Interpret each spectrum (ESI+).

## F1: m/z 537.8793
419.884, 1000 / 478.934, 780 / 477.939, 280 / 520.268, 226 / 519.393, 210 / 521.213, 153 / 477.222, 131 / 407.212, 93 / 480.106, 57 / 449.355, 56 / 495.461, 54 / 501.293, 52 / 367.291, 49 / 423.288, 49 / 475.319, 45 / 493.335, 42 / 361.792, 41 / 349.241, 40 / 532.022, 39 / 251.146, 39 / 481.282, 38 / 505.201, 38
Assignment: Reads as inorganic or metal-containing ion. A better scan would help confirm this. Estimated probability 0.78. RT 949 s.

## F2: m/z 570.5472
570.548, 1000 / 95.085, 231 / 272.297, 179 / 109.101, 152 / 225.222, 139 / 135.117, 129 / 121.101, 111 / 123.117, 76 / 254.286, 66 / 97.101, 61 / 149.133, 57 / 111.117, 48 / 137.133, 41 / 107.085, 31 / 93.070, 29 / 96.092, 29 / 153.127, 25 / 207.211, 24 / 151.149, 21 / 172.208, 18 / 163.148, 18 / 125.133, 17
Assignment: Fragments with one fitting formula: 163.148 C12H19+, 153.127 C10H17O+, 151.149 C11H19+, 149.133 C11H17+, 137.133 C10H17+, 135.117 C10H15+, 125.133 C9H17+, 123.117 C9H15+, 121.101 C9H13+, 111.117 C8H15+, 109.101 C8H13+, 107.085 C8H11+, 97.101 C7H13+, 95.085 C7H11+, 93.070 C7H9+. RT 950 s.

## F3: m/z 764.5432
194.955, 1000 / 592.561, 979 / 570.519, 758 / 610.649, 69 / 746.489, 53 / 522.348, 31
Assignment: Ion formula probably C40H79NO10P+. A better scan would help confirm this. Estimated probability 0.70. RT 952 s.

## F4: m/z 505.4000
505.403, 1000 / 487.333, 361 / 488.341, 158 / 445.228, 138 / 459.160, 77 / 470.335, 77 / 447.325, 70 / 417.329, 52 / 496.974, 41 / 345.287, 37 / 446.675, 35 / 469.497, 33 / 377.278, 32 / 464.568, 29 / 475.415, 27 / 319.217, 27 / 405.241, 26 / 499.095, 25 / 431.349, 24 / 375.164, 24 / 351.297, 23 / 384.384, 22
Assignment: Ion formula probably C30H53N2O4+. A better scan would help confirm this. RT 959 s.

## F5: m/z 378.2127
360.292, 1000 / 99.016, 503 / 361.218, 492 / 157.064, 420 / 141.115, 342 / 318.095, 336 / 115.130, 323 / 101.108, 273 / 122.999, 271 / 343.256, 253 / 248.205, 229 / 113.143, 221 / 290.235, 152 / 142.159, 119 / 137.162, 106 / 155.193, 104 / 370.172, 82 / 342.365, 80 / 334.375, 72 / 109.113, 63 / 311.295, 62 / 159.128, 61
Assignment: Ion formula probably C17H32NO8+. A better scan would help confirm this. RT 975 s.

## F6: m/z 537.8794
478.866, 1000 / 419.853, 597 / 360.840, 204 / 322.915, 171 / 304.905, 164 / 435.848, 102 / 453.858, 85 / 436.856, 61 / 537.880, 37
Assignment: Reads as inorganic or metal-containing ion. Estimated probability 0.80. RT 977 s.

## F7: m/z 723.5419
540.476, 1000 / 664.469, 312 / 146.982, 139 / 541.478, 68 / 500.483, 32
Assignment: A weak lead: SM 34:2;O2, C39H77N2O6P, [M+Na]+. Estimated probability 0.54. RT 982 s.
Peaks:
664.469 = C36H68NNaO6P+ (C3H9N lost)
146.982 = C2H5NaO4P+

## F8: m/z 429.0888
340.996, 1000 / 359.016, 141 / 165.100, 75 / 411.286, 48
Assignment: Reads as siloxane background ion. A better scan would help confirm this. Estimated probability 0.93. RT 993 s.

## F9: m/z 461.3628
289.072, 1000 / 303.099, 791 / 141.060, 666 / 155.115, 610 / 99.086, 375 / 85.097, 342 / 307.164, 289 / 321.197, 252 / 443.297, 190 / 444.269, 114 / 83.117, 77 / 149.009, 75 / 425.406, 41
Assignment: Ion formula probably C29H49O4+. A better scan would help confirm this. Much of the strong signal is not assigned to this ion. RT 996 s.

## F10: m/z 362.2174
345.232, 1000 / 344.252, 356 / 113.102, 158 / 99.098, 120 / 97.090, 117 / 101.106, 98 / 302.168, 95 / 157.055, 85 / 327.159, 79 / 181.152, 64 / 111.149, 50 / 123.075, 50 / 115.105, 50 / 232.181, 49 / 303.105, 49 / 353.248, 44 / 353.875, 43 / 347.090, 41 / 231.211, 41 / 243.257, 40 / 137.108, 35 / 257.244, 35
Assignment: The ion is C17H32NO7+. A better scan would help confirm this. RT 1002 s.

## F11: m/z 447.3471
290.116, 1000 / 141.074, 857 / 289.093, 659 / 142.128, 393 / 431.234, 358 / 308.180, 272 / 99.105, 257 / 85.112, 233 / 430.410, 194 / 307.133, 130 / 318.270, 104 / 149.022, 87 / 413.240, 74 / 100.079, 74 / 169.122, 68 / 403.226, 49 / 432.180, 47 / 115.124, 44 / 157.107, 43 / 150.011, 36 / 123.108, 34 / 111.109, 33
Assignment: Ion formula probably C28H47O4+. A better scan would help confirm this. Much of the strong signal is not assigned to this ion. RT 1002 s.

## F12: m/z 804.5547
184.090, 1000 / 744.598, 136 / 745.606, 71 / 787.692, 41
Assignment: A weak lead: PC 38:7, C46H78NO8P, [M+H]+. A better scan would help confirm this. Estimated probability 0.66. RT 1003 s.

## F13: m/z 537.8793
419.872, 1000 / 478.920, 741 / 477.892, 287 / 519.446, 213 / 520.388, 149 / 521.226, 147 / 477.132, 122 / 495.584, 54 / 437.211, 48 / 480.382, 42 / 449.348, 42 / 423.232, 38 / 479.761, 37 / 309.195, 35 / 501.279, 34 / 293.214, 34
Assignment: Reads as inorganic or metal-containing ion. A better scan would help confirm this. Estimated probability 0.78. RT 1020 s.

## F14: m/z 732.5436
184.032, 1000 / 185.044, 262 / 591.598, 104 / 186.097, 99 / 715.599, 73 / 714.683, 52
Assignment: Ion formula probably C40H77NO8P+. The selected precursor is its M+2 isotope peak. Estimated probability 0.67. RT 1023 s.

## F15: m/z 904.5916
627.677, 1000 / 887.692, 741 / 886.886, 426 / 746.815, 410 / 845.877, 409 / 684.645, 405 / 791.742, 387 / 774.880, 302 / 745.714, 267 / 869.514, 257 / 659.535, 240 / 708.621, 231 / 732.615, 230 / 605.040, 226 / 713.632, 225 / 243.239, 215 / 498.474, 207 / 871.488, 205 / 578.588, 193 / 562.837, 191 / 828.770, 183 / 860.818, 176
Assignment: Ion formula probably C47H87NO13P+. RT 1024 s.

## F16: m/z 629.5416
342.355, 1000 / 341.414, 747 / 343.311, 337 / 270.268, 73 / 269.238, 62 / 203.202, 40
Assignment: Ion formula probably C41H71O4+. The selected precursor is its M+2 isotope peak. RT 1028 s.

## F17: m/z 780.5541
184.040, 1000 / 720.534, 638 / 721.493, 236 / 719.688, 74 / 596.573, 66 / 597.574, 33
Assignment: Likely the lipid PC 36:5 (C44H78NO8P, [M+H]+). Estimated probability 0.89. RT 1030 s.
Peaks:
720.534 = C42H75NO6P+ (C2H4O2 lost)
184.040 = C11H6NO2+

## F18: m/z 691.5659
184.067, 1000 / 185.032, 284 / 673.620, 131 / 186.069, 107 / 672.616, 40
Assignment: Reads as inorganic or metal-containing ion. A better scan would help confirm this. Estimated probability 0.69. RT 1032 s.

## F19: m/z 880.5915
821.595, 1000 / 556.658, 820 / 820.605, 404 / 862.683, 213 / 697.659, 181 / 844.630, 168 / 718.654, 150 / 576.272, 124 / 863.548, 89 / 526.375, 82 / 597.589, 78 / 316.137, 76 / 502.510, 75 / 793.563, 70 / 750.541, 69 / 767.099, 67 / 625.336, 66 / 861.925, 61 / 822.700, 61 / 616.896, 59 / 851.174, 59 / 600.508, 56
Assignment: Ion formula probably C45H87NO13P+. RT 1038 s.

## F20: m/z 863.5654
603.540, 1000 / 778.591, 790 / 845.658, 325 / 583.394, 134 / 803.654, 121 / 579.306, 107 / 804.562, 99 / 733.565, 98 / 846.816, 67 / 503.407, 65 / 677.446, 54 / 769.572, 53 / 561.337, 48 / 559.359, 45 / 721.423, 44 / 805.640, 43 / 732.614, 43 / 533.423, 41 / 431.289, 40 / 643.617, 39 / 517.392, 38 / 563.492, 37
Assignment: Ion formula probably C45H84O13P+. RT 1039 s.

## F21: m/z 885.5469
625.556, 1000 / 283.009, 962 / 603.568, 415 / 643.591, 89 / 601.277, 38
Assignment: C45H83NaO13P+; most likely C45H83O13P as [M+Na]+. No structure assigned. A better scan would help confirm this. Estimated probability 0.71. RT 1039 s.
Peaks:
603.568 = C38H76NaO3+
283.009 = C11H7O9+

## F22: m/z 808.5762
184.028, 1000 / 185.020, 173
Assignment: Ion formula probably C46H81NO8P+. The selected precursor is its M+2 isotope peak. Estimated probability 0.70. RT 1041 s.

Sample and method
Sample origin: Homo sapiens
Acquired on: LTQ Velos ETD
Material: blood plasma
Clinical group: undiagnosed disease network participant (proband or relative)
Method: LC-MS/MS lipidomics positive mode
Study: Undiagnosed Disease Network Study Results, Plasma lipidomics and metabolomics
